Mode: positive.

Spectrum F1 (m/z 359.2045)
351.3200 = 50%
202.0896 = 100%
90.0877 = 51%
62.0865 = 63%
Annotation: Tentative composition C21H28NO4+. The selected precursor is its M+1 isotope peak. RT 1609 s. CE 23.

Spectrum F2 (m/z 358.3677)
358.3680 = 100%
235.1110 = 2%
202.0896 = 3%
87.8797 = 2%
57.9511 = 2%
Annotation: Tentative composition C22H48NO2+. The spectrum may be mixed. RT 1603 s. CE 23.

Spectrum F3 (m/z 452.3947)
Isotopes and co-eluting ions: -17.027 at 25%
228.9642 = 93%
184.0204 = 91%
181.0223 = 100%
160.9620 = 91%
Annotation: Tentative composition C24H54NO6+. This scan alone may not settle the call. Much of the strong signal is not assigned to this ion. RT 1616 s. CE 23.

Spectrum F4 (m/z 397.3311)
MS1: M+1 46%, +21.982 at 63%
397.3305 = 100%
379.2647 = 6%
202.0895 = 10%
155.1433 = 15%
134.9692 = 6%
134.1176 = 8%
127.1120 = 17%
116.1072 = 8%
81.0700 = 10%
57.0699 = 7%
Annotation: The ion is C24H45O4+. This scan alone may not settle the call. RT 1619 s. CE 23.

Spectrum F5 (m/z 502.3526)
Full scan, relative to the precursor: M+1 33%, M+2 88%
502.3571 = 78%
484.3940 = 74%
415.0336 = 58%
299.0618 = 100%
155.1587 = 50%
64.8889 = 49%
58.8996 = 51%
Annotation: Reads as siloxane background ion. This scan alone may not settle the call. RT 1606 s. CE 23.

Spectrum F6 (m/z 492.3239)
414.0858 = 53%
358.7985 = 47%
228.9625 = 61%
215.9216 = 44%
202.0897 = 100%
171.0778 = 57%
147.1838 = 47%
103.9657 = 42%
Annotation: Tentative composition C28H47NO4P+. Another ion of the same compound would help confirm this. Much of the strong signal is not assigned to this ion. The spectrum may be mixed. RT 1611 s. CE 23.

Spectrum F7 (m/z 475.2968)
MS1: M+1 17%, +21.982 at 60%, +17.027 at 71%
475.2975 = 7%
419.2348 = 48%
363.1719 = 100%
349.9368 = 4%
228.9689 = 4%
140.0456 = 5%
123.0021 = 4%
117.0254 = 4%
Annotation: Ion C28H44O4P+, likely [M+H]+ of C28H43O4P; structure open. RT 1601 s. CE 23.
Peak formulas, by exact mass: 475.2975 precursor; 419.2348 C24H36O4P+ loss of C4H8; 363.1719 C20H28O4P+
Possible structures for C28H43O4P [M+H]+ (probability): bis(2,4-ditert-butylphenyl) hydrogen phosphate, CC(C)(C)c1ccc(OP(=O)(O)Oc2ccc(C(C)(C)C)cc2C(C)(C)C)c(C(C)(C)C)c1 (47%); bis(3,5-ditert-butyl-4-hydroxyphenyl)phosphinic acid, CC(C)(C)c1cc(P(=O)(O)c2cc(C(C)(C)C)c(O)c(C(C)(C)C)c2)cc(C(C)(C)C)c1O (4%); none of these (49%)

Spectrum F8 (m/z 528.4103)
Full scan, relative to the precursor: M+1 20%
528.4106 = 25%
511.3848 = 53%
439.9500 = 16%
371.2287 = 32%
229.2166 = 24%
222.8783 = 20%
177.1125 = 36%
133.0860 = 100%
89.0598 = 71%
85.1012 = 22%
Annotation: [M+NH4]+ of C26H54O9; a weak lead is CCCCCCCCCCOCCOCCOCCOCCOCCOCCOCCOCCO or something close to it. Class: Organooxygen compounds. RT 1601 s. CE 23.
Peak formulas, by exact mass: 528.4106 precursor; 511.3848 C26H55O9+ loss of NH3; 229.2166 C14H29O2+; 177.1125 C8H17O4+; 133.0860 C6H13O3+; 89.0598 C4H9O2+; 85.1012 C6H13+
Possible structures for C26H54O9 [M+NH4]+ (probability): CCCCCCCCCCOCCOCCOCCOCCOCCOCCOCCOCCO (34%); CC(C)CCCCCCCOCCOCCOCCOCCOCCOCCOCCOCCO (4%); none of these (62%)

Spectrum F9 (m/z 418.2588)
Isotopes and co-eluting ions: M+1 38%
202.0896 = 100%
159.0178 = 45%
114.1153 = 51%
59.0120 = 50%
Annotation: Tentative composition C24H36NO5+. This scan alone may not settle the call. RT 1618 s. CE 23.

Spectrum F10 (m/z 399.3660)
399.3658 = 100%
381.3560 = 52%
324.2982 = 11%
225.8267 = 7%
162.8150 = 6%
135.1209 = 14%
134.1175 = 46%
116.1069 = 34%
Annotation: The ion is C24H48NO3+. The selected precursor is its M+1 isotope peak. The spectrum may be mixed. RT 1617 s. CE 23.

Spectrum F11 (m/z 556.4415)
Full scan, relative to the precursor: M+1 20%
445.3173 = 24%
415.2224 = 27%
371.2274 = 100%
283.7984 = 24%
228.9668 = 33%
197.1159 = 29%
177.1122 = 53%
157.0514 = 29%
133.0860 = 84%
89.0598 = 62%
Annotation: [M+NH4]+ of C28H58O9; a weak lead is Octaethylene glycol monododecyl ether, CCCCCCCCCCCCOCCOCCOCCOCCOCCOCCOCCOCCO or something close to it. Class: Organooxygen compounds. RT 1607 s. CE 23.
Peak formulas, by exact mass: 371.2274 C16H35O9+; 177.1122 C8H17O4+; 133.0860 C6H13O3+; 89.0598 C4H9O2+
Possible structures for C28H58O9 [M+NH4]+ (probability): Octaethylene glycol monododecyl ether, CCCCCCCCCCCCOCCOCCOCCOCCOCCOCCOCCOCCO (61%); none of these (39%)

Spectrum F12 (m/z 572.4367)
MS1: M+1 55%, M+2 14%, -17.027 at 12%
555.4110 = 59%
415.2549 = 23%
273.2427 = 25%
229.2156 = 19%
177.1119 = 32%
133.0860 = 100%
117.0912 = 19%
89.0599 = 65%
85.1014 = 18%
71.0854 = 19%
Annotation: [M+NH4]+ of C28H58O10; a weak lead is CCCCCCCCCCOCCOCCOCCOCCOCCOCCOCCOCCOCCO or something close to it. Class: Organooxygen compounds. RT 1601 s. CE 23.
Peak formulas, by exact mass: 555.4110 C28H59O10+ loss of NH3; 415.2549 C18H39O10+; 273.2427 C16H33O3+; 229.2156 C14H29O2+; 177.1119 C8H17O4+; 133.0860 C6H13O3+; 117.0912 C6H13O2+; 89.0599 C4H9O2+; 85.1014 C6H13+; 71.0854 C5H11+
Possible structures for C28H58O10 [M+NH4]+ (probability): CCCCCCCCCCOCCOCCOCCOCCOCCOCCOCCOCCOCCO (54%); CC(C)CCCCCCCOCCOCCOCCOCCOCCOCCOCCOCCOCCO (4%); none of these (42%)

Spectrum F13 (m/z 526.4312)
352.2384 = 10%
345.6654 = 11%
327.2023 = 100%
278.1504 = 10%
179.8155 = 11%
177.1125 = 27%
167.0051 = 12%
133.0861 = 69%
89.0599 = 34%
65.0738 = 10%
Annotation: Ion C27H60NO8+, likely [M+NH4]+ of C27H56O8; structure open. The spectrum may be mixed. RT 1602 s. CE 23.

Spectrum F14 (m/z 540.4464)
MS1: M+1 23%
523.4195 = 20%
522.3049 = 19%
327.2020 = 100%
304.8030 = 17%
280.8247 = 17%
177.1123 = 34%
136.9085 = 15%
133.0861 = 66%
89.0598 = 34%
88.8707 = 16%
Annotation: Ion C28H62NO8+, likely [M+NH4]+ of C28H58O8; structure open. RT 1607 s. CE 23.
Peak formulas, by exact mass: 523.4195 C28H59O8+ loss of NH3; 327.2020 C14H31O8+
Possible structures for C28H58O8 [M+NH4]+ (probability): CCCCCCCCCCCCCCOCCOCCOCCOCCOCCOCCOCCO (13%); CCCCCCCCCCCCC(C)OCCOCCOCCOCCOCCOCCOCCO (in silico) (6%); none of these (81%)

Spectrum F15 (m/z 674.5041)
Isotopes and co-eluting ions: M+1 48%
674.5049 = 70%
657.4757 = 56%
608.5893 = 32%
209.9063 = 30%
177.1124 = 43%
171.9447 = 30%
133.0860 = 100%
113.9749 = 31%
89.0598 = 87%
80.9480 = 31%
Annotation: Tentative composition C33H72NO12+. RT 1603 s. CE 23.

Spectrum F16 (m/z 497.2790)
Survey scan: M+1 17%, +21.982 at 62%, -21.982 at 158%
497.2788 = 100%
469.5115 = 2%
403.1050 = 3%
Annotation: Tentative composition C28H43NaO4P+. Another ion of the same compound would help confirm this. RT 1605 s. CE 23.

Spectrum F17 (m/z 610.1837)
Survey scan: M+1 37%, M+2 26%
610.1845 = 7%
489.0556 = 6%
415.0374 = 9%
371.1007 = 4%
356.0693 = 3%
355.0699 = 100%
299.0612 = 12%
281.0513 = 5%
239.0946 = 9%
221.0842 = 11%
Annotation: Reads as siloxane background ion. RT 1610 s. CE 23.

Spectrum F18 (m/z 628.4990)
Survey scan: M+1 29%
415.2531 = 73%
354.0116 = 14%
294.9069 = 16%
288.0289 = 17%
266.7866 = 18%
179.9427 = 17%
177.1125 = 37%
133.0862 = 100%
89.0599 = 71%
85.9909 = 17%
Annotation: [M+NH4]+ of C32H66O10; a weak lead is CCCCCCCCCCCCCCOCCOCCOCCOCCOCCOCCOCCOCCOCCO or something close to it. Class: Organooxygen compounds. RT 1611 s. CE 23.
Peak formulas, by exact mass: 415.2531 C18H39O10+; 177.1125 C8H17O4+; 133.0862 C6H13O3+; 89.0599 C4H9O2+
Possible structures for C32H66O10 [M+NH4]+ (probability): CCCCCCCCCCCCCCOCCOCCOCCOCCOCCOCCOCCOCCOCCO (43%); none of these (57%)

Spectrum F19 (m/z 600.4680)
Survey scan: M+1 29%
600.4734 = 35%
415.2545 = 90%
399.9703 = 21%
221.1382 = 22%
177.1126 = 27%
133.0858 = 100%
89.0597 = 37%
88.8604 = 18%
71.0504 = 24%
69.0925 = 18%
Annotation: [M+NH4]+ of C30H62O10; a weak lead is Polidocanol, CCCCCCCCCCCCOCCOCCOCCOCCOCCOCCOCCOCCOCCO or something close to it. Class: Organooxygen compounds. RT 1604 s. CE 23.
Peak formulas, by exact mass: 600.4734 precursor; 415.2545 C18H39O10+; 221.1382 C10H21O5+; 177.1126 C8H17O4+; 133.0858 C6H13O3+; 89.0597 C4H9O2+
Possible structures for C30H62O10 [M+NH4]+ (probability): Polidocanol, CCCCCCCCCCCCOCCOCCOCCOCCOCCOCCOCCOCCOCCO (69%); none of these (31%)

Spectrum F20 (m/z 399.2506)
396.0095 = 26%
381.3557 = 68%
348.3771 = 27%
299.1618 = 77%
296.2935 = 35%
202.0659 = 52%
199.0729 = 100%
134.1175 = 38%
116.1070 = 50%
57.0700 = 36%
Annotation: [M+H]+ of C18H39O7P; a weak lead is Tri(butoxyethyl)phosphate, CCCCOCCOP(=O)(OCCOCCCC)OCCOCCCC or something close to it. The spectrum may be mixed. RT 1603 s. CE 23.

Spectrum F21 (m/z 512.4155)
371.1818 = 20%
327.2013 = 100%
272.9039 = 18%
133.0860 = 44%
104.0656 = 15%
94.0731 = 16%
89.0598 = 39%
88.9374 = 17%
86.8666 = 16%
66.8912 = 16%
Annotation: Ion C26H58NO8+, likely [M+NH4]+ of C26H54O8; structure open. The spectrum may be mixed. RT 1608 s. CE 23.
Peak formulas, by exact mass: 327.2013 C14H31O8+; 133.0860 C6H13O3+; 89.0598 C4H9O2+
Possible structures for C26H54O8 [M+NH4]+ (probability): Dodecylheptaglycol, CCCCCCCCCCCCOCCOCCOCCOCCOCCOCCOCCO (46%); CCCCCCOCCOCCOCCOCCOCCOCCOCCOCCCCCC (4%); none of these (50%)

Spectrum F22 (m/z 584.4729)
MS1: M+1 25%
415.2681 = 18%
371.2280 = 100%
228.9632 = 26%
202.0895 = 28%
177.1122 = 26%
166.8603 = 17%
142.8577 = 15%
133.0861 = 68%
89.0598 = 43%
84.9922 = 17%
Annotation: Ion C30H66NO9+, likely [M+NH4]+ of C30H62O9; structure open. Class: Organooxygen compounds. RT 1608 s. CE 23.
Peak formulas, by exact mass: 371.2280 C16H35O9+; 177.1122 C8H17O4+; 133.0861 C6H13O3+; 89.0598 C4H9O2+; 84.9922 C3HO3+
Possible structures for C30H62O9 [M+NH4]+ (probability): CCCCCCCCCCCCCCOCCOCCOCCOCCOCCOCCOCCOCCO (48%); CCCCCCCCCCCCC(C)OCCOCCOCCOCCOCCOCCOCCOCCO (in silico) (4%); none of these (48%)

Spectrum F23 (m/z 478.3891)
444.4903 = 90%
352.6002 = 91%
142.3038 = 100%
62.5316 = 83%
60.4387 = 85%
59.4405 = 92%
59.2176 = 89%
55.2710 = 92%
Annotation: Tentative composition C29H52NO4+. This scan alone may not settle the call. Much of the strong signal is not assigned to this ion. The spectrum may be mixed. RT 1612 s. CE 23.

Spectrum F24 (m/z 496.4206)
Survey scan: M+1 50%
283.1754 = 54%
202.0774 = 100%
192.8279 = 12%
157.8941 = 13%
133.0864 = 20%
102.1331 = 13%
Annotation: The ion is C26H58NO7+. This scan alone may not settle the call. RT 1612 s. CE 23.

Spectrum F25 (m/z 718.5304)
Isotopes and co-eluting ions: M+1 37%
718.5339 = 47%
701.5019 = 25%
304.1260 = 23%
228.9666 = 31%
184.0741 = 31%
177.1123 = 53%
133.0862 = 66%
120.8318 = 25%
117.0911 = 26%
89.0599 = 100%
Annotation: Formula: undetermined. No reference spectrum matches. RT 1600 s. CE 23.

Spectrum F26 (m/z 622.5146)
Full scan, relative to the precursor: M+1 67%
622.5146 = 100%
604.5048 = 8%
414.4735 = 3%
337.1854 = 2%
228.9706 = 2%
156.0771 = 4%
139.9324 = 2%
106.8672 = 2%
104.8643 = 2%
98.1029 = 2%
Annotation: Reads as inorganic or metal-containing ion. This scan alone may not settle the call. RT 1616 s. CE 23.

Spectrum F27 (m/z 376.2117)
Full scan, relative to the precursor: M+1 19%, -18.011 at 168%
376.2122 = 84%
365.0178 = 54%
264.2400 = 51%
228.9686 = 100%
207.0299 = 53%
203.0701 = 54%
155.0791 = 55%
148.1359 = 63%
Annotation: Tentative composition C21H30NO5+. Another ion of the same compound would help confirm this. Much of the strong signal is not assigned to this ion. RT 1600 s. CE 23.

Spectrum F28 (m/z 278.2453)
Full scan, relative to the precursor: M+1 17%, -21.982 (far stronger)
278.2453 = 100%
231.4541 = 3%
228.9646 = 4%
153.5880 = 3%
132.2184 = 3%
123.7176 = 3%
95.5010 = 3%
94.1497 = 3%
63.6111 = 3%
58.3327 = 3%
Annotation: Tentative composition C16H33NNaO+. Another ion of the same compound would help confirm this. RT 1617 s. CE 23.

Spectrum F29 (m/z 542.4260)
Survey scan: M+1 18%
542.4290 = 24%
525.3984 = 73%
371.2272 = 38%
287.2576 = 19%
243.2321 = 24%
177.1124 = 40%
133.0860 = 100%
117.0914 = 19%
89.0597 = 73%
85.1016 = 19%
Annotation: [M+NH4]+ of C27H56O9; a weak lead is CCCCCCCCCCCOCCOCCOCCOCCOCCOCCOCCOCCO or something close to it. Class: Organooxygen compounds. RT 1603 s. CE 23.
Peak formulas, by exact mass: 542.4290 precursor; 525.3984 C27H57O9+ loss of NH3; 371.2272 C16H35O9+; 287.2576 C17H35O3+; 243.2321 C15H31O2+; 177.1124 C8H17O4+; 133.0860 C6H13O3+; 117.0914 C6H13O2+; 89.0597 C4H9O2+; 85.1016 C6H13+
Possible structures for C27H56O9 [M+NH4]+ (probability): CCCCCCCCCCCOCCOCCOCCOCCOCCOCCOCCOCCO (30%); none of these (70%)

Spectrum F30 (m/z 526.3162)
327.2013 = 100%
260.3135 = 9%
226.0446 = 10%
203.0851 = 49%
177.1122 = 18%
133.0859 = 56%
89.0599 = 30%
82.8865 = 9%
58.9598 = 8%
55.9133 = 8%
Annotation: Formula: undetermined. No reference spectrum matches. The spectrum may be mixed. RT 1610 s. CE 23.

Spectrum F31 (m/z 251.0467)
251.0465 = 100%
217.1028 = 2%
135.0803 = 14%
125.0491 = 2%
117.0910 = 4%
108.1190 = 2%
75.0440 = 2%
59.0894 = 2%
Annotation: Formula: undetermined. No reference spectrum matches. The spectrum may be mixed. RT 1605 s. CE 23.

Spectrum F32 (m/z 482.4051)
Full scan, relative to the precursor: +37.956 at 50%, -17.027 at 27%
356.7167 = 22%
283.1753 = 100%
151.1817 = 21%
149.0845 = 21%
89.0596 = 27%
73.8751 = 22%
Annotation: Ion C25H56NO7+, likely [M+NH4]+ of C25H52O7; structure open. Class: Organooxygen compounds. This scan alone may not settle the call. RT 1615 s. CE 23.
Peak formulas, by exact mass: 283.1753 C12H27O7+
Possible structures for C25H52O7 [M+NH4]+ (probability): CCCCCCCCCCCCCOCCOCCOCCOCCOCCOCCO (23%); CCCCCCCCCCCC(C)OCCOCCOCCOCCOCCOCCO (in silico) (5%); none of these (72%)

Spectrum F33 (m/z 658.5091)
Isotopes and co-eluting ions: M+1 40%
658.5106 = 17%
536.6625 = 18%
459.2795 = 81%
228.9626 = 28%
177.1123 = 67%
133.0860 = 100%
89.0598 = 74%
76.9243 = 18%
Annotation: Ion C33H72NO11+, likely [M+NH4]+ of C33H68O11; structure open. Class: Organooxygen compounds. RT 1602 s. CE 23.
Peak formulas, by exact mass: 658.5106 precursor; 459.2795 C20H43O11+; 177.1123 C8H17O4+; 133.0860 C6H13O3+; 89.0598 C4H9O2+
Possible structures for C33H68O11 [M+NH4]+ (probability): C13-Alcohol-10-ethoxylate, CCCCCCCCCCCCCOCCOCCOCCOCCOCCOCCOCCOCCOCCOCCO (20%); CCCCCCCCCCCC(C)OCCOCCOCCOCCOCCOCCOCCOCCOCCOCCO (20%); CC(C)CCCCCCCCCCOCCOCCOCCOCCOCCOCCOCCOCCOCCOCCO (5%); none of these (55%)

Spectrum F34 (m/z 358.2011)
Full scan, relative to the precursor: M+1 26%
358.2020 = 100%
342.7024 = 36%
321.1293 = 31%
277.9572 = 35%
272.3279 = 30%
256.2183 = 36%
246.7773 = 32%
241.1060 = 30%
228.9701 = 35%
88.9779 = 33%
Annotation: Tentative composition C21H28NO4+. RT 1609 s. CE 23.

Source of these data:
Sample origin: Homo sapiens
Mass spectrometer: Thermo Orbitrap Exploris 240
Strain: HFF-hTERT fibroblasts
Material: cultured fibroblast cells
Time: 72 hours post infection
Treatment: HCMV infection (TB40/E-GFP)
Title: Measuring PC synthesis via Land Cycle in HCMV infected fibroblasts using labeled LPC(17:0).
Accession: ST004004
